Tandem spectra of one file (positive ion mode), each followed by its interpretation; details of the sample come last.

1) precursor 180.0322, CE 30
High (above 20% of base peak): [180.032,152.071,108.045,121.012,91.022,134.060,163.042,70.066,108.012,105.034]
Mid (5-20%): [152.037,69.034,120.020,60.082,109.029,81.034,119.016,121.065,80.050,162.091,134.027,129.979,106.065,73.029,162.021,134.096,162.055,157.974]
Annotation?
Ion formula probably C5H10NO4S+. This spectrum alone may not be enough to confirm it. The spectrum may be mixed. Eluted at 2.0 min.

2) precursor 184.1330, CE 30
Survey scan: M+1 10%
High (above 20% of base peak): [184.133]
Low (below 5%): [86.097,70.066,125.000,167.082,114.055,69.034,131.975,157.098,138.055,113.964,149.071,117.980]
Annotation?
Ion formula C10H18NO2+; adduct and structure open. Eluted at 2.0 min.

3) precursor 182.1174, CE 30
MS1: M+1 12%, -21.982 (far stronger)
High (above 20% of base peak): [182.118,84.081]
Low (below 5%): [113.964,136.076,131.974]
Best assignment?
Likely formula C10H15NO2 ([M+H]+, ion C10H16NO2+). Eluted at 2.0 min.
Peaks: 84.081: C5H10N+ loss of C5H6O2; 136.076: C8H10NO+ loss of C2H6O; 182.118: C10H16NO2+ precursor

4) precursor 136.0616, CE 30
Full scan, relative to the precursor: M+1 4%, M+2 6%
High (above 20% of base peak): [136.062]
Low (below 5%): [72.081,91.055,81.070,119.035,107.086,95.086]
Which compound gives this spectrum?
Ion formula probably C5H6N5+. A better scan would help confirm this. Eluted at 2.0 min.

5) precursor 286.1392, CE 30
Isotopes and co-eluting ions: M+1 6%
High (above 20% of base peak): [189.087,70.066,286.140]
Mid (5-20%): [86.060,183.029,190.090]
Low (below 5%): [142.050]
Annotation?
[M+H]+ of C12H19N3O5; probably O=C(O)CNC(=O)C1CC(O)CN1C(=O)C1CCCN1 or a near isomer. Eluted at 2.0 min.
Peaks: 70.066: C4H8N+; 86.060: C4H8NO+; 142.050: C6H8NO3+; 183.029: C8H7O5+; 189.087: C7H13N2O4+ loss of C5H7NO; 286.140: C12H20N3O5+ precursor
Possible structures for C12H19N3O5 [M+H]+ (probability): 70% O=C(O)CNC(=O)C1CC(O)CN1C(=O)C1CCCN1; 30% not listed

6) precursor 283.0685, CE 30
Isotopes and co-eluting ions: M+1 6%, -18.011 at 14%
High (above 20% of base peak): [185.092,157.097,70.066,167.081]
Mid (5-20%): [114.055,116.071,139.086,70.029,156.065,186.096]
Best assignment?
[M+H]+ of C8H15N2O7P; probably NC(COP(=O)(O)O)C(=O)N1CCCC1C(=O)O or a near isomer. Eluted at 2.0 min.
Peaks: 70.029: C3H4NO+; 70.066: C4H8N+; 114.055: C5H8NO2+; 116.071: C5H10NO2+; 139.086: C7H11N2O+; 156.065: C7H10NO3+; 157.097: C7H13N2O2+; 185.092: C8H13N2O3+ loss of H3PO4
Possible structures for C8H15N2O7P [M+H]+ (probability): 74% NC(COP(=O)(O)O)C(=O)N1CCCC1C(=O)O; 26% not listed

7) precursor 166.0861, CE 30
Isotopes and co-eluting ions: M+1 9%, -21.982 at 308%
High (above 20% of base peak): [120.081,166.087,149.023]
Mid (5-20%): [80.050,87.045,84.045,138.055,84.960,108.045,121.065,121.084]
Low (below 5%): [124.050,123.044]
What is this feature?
Likely Phenylalanine, NC(Cc1ccccc1)C(=O)O (C9H11NO2, [M+H]+). Eluted at 2.0 min.
Peaks: 80.050: C5H6N+ loss of C4H6O2; 84.045: C4H6NO+ loss of C5H6O; 87.045: C4H7O2+ loss of C5H5N; 108.045: C6H6NO+ loss of C3H6O; 120.081: C8H10N+ phenylalanine immonium; 121.065: C8H9O+ loss of CH3NO; 123.044: C7H7O2+ loss of C2H5N; 138.055: C7H8NO2+ loss of C2H4; 166.087: C9H12NO2+ precursor
Possible structures for C9H11NO2 [M+H]+ (probability): 82% Phenylalanine, NC(Cc1ccccc1)C(=O)O; 18% not listed

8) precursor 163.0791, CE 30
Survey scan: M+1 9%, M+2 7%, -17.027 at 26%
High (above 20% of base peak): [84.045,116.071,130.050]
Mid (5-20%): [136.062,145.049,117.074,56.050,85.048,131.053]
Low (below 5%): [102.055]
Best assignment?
Likely Glutamic acid gamma methyl ester, COC(=O)CCC(N)C(=O)O (C6H11NO4, [M+H]+). The selected precursor is its M+1 isotope peak. Eluted at 2.1 min.

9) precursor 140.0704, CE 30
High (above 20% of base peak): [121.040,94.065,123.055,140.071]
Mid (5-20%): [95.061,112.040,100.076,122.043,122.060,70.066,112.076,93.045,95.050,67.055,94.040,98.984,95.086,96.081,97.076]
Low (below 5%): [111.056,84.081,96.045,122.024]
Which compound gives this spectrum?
Ion formula C7H10NO2+; adduct and structure open. Eluted at 2.1 min.

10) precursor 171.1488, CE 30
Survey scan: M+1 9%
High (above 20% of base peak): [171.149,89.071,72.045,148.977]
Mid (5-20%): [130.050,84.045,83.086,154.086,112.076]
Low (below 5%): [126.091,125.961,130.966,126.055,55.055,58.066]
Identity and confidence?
Ion formula probably C9H19N2O+. Eluted at 2.0 min.
Peaks: 55.055: C4H7+; 58.066: C3H8N+; 72.045: C3H6NO+ loss of C6H13N; 83.086: C6H11+ loss of C3H8N2O; 84.045: C4H6NO+ loss of C5H13N; 89.071: C3H9N2O+ loss of C6H10; 112.076: C6H10NO+ loss of C3H9N; 126.091: C7H12NO+ loss of C2H7N; 171.149: C9H19N2O+ precursor
Possible structures for C9H18N2O [M+H]+ (probability): 39% 3-Cyclohexyl-1,1-dimethylurea, CN(C)C(=O)NC1CCCCC1; 61% not listed

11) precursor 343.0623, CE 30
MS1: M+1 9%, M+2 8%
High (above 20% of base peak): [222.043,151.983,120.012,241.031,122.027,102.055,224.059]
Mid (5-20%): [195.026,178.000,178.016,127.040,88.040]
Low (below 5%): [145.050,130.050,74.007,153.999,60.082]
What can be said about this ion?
Ion formula probably C10H19N2O7S2+. This ion alone may not settle the call. Eluted at 2.0 min.
Peaks: 60.082: C3H10N+; 74.007: C2H4NS+; 88.040: C3H6NO2+; 102.055: C4H8NO2+; 120.012: C3H6NO2S+; 122.027: C3H8NO2S+; 127.040: C6H7O3+; 130.050: C5H8NO3+; 145.050: C6H9O4+; 178.000: C5H8NO2S2+; 178.016: C5H8NO4S+; 222.043: C7H12NO5S+; 224.059: C7H14NO5S+; 241.031: C6H13N2O4S2+

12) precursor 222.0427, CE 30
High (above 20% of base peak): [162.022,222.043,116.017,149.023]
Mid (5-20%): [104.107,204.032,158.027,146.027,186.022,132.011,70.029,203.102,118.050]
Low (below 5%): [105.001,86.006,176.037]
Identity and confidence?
Likely formula C7H11NO5S ([M+H]+, ion C7H12NO5S+). Eluted at 2.1 min.
Peaks: 70.029: C3H4NO+; 86.006: C3H4NS+; 105.001: C3H5O2S+; 116.017: C4H6NOS+; 118.050: C4H8NO3+; 132.011: C4H6NO2S+ loss of C3H6O3; 146.027: C5H8NO2S+ loss of C2H4O3; 158.027: C6H8NO2S+ loss of CH2O2 + H2O; 162.022: C5H8NO3S+ loss of C2H4O2; 176.037: C6H10NO3S+ loss of CH2O2; 186.022: C7H8NO3S+ loss of 2 H2O; 204.032: C7H10NO4S+ loss of H2O; 222.043: C7H12NO5S+ precursor

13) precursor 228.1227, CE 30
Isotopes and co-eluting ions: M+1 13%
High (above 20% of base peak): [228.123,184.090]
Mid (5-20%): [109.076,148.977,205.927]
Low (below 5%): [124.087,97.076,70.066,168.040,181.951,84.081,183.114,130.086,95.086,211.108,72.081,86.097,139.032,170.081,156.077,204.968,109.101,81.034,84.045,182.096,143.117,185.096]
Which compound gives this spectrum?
Ion formula probably C11H18NO4+. A better scan would help confirm this. Eluted at 2.0 min.

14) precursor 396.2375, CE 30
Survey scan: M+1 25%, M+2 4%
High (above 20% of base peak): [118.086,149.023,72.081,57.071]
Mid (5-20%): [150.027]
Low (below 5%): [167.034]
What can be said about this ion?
Candidate ion formulas, none certain: C21H34NO6+, score 0.90. Under C21H34NO6+: fragments: 167.034 C8H7O4+, 149.023 C8H5O3+, 57.071 C4H9+. Eluted at 2.0 min.

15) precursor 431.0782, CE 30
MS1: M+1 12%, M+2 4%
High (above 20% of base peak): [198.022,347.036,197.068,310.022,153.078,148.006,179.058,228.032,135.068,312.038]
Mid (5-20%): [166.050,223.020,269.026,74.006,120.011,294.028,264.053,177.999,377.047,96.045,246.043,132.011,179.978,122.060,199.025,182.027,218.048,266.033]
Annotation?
Mass differences fit C6H10O5 to 269.026. By mass alone: 166.050 C8H8NO3+, 122.060 C7H8NO+, 96.045 C5H6NO+. Eluted at 2.0 min.

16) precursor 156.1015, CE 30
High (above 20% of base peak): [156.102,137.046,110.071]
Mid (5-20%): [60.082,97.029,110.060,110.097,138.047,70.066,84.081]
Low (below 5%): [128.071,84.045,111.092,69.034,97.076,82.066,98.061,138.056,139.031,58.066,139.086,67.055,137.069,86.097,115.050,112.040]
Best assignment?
Ion formula probably C8H14NO2+. The spectrum may be mixed. Eluted at 2.1 min.

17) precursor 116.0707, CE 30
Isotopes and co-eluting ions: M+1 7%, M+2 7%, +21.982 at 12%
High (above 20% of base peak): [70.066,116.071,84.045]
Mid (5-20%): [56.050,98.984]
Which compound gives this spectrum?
[M+H]+ of C5H9NO2; a weak lead is Proline, O=C(O)C1CCCN1 or something close to it. Likely class: Carboxylic acids and derivatives. Eluted at 2.0 min.
Peaks: 56.050: C3H6N+ loss of C2H4O2; 70.066: C4H8N+ loss of CH2O2; 84.045: C4H6NO+ loss of CH4O; 116.071: C5H10NO2+ precursor
Possible structures for C5H9NO2 [M+H]+ (probability): 22% Proline, O=C(O)C1CCCN1; 78% not listed

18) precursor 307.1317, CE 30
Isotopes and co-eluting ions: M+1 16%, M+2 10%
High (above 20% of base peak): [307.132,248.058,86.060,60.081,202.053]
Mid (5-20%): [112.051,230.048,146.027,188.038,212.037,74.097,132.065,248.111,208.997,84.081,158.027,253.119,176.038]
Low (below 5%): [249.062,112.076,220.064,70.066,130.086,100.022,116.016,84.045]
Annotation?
Ion formula probably C12H23N2O5S+. Eluted at 2.0 min.
Peaks: 60.081: C3H10N+; 70.066: C4H8N+; 74.097: C4H12N+; 84.045: C4H6NO+; 84.081: C5H10N+; 86.060: C4H8NO+; 100.022: C4H6NS+; 112.076: C6H10NO+; 116.016: C4H6NOS+; 130.086: C6H12NO2+; 132.065: C5H10NO3+; 146.027: C5H8NO2S+; 158.027: C6H8NO2S+; 176.038: C6H10NO3S+; 188.038: C7H10NO3S+; 202.053: C8H12NO3S+; 212.037: C9H10NO3S+ loss of C3H13NO2; 220.064: C8H14NO4S+ loss of C4H9NO; 230.048: C9H12NO4S+ loss of C3H11NO; 248.058: C9H14NO5S+ loss of C3H9N; 253.119: C12H17N2O4+ loss of H6OS; 307.132: C12H23N2O5S+ precursor

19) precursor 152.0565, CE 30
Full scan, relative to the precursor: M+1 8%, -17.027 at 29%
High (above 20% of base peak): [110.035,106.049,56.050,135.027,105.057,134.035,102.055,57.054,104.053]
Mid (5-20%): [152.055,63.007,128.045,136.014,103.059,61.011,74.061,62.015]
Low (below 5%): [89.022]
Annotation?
Ion formula C5H6N5O+; adduct and structure open. Eluted at 2.1 min.

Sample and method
Species: Mus musculus
Instrument: Thermo Q Exactive Orbitrap
Study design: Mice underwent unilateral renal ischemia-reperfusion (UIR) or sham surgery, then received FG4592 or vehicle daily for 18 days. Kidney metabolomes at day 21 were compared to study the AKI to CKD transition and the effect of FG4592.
Material: kidney
Treatment: unilateral ischemia-reperfusion (UIR)
Method: positive mode
Strain: C57BL/6
Time: day 21 after surgery
Study: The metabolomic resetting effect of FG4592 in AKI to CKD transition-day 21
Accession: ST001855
